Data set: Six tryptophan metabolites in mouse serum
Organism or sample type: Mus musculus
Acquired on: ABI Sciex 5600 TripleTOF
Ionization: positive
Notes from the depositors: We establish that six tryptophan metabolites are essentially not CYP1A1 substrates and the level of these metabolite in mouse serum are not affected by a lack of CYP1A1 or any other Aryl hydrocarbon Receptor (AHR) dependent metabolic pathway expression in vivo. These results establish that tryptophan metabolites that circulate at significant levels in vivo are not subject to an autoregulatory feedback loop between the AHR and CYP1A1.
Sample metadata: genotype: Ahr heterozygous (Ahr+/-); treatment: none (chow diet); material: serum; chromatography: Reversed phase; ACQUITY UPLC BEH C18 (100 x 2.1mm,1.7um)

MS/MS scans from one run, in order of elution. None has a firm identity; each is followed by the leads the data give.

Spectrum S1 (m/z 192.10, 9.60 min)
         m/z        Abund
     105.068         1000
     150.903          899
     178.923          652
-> Reads as inorganic or metal-containing ion. A better scan would help confirm this.

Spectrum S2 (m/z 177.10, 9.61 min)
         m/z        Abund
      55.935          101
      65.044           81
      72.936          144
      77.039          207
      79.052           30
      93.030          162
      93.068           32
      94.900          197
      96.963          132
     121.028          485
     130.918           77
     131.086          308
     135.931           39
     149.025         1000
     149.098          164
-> Reads as inorganic or metal-containing ion. A better scan would help confirm this. The spectrum may be mixed.

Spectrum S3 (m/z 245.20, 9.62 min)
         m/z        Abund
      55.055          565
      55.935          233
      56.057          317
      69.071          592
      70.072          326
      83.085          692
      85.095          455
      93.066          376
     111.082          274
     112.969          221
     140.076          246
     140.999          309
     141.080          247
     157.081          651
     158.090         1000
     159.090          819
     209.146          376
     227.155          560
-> Reads as inorganic or metal-containing ion. A better scan would help confirm this.
